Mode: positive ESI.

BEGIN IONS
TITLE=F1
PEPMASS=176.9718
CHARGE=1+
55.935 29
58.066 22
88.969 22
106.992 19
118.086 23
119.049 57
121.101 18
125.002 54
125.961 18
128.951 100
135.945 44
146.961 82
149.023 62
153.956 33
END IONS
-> Likely iron adduct ion: FeC3H7NO4+. Observed at 136 s.

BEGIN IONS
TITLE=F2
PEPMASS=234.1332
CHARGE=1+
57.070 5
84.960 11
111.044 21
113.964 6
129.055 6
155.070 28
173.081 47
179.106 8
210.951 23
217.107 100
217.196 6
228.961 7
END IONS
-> [M+NH4]+ of C10H16O5; probably Lactone G (AA-DEG), O=C1CCCCC(=O)OCCOCCO1 or a near isomer. Observed at 123 s.
Chance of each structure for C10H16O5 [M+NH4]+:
- Lactone G (AA-DEG), O=C1CCCCC(=O)OCCOCCO1: 41%
- not listed: 59%
Annotated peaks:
- 57.070 = C4H9+
- 111.044 = C6H7O2+
- 129.055 = C6H9O3+
- 155.070 = C8H11O3+ (C2H9NO2 lost)
- 173.081 = C8H13O4+ (C2H7NO lost)
- 217.107 = C10H17O5+ (NH3 lost)

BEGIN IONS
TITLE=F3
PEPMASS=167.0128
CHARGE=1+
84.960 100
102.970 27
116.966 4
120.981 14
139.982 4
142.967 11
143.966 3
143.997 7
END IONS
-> Likely calcium adduct ion: CaC5H7N2O2+. Observed at 5 s.

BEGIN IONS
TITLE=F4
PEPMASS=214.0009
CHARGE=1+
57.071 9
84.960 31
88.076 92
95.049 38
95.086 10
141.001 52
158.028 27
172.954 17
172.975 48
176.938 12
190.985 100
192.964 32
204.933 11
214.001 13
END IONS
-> No formula scored well. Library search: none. Observed at 24 s.

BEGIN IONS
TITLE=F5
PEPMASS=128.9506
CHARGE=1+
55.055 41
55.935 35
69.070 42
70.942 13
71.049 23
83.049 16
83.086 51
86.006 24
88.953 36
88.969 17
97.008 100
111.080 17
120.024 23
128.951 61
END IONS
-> Best ion formula, uncertain: C2H3Cl2O2+. Some main peaks are unassigned, so the spectrum may be mixed. Observed at 67 s.

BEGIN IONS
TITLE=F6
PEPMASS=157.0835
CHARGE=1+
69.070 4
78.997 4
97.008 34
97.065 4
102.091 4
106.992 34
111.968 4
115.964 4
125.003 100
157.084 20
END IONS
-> Composition C6H14NaO3+; not identified further. Another ion of the same compound would help confirm this. Some main peaks are unassigned, so the spectrum may be mixed. Observed at 170 s.

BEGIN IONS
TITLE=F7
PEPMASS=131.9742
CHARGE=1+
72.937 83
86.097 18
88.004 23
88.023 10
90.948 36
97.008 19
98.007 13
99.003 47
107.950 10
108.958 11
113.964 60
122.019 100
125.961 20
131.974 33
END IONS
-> Reads as inorganic or metal-containing ion. Observed at 153 s.

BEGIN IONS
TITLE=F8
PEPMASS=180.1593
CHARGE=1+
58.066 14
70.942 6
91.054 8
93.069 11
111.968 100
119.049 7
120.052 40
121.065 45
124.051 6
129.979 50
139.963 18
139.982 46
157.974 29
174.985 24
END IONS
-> No formula scored well. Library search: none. Observed at 108 s.

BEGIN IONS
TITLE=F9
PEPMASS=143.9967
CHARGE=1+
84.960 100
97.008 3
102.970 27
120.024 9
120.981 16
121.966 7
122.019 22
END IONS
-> Reads as inorganic or metal-containing ion. Observed at 77 s.

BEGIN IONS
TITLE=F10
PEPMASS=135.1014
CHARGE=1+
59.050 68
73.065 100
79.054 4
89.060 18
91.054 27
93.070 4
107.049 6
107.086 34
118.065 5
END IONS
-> Tentatively 2-(2-Ethoxyethoxy)ethanol, CCOCCOCCO or a related isomer (C6H14O3, [M+H]+). Observed at 172 s.
Chance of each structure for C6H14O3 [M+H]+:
- 2-(2-Ethoxyethoxy)ethanol, CCOCCOCCO: 44%
- not listed: 56%
Annotated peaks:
- 59.050 = C3H7O+ (C3H8O2 lost)
- 73.065 = C4H9O+ (C2H6O2 lost)
- 89.060 = C4H9O2+ (C2H6O lost)

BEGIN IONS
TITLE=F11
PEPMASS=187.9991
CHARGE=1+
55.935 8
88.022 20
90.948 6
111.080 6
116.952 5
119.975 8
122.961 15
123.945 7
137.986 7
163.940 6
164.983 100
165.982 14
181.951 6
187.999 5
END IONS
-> Reads as inorganic or metal-containing ion. Observed at 176 s.

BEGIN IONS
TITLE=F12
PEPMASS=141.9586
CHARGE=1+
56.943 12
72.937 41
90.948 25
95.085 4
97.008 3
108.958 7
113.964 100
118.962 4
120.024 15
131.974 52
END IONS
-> Reads as inorganic or metal-containing ion. Observed at 52 s.

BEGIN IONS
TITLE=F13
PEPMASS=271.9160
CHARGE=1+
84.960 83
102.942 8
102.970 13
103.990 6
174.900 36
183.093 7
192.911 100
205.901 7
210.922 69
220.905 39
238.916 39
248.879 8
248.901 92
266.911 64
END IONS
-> Reads as inorganic or metal-containing ion. Observed at 11 s.

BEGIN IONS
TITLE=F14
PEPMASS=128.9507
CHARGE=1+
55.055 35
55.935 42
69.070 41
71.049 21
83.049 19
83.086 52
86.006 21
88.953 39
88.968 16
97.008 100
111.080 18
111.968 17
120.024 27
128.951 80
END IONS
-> Best ion formula, uncertain: C2H3Cl2O2+. Some main peaks are unassigned, so the spectrum may be mixed. Observed at 29 s.

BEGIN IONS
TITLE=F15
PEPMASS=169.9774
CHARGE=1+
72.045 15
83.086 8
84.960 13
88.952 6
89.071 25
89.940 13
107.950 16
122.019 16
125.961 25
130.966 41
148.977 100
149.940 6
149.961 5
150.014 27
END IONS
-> Reads as inorganic or metal-containing ion. Observed at 93 s.

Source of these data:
MS platform: Q Exactive
Method: C18 RP UHPLC positive, Q Exactive
Run type: blank
Project: Neurogerm Core buffer-stored samples.
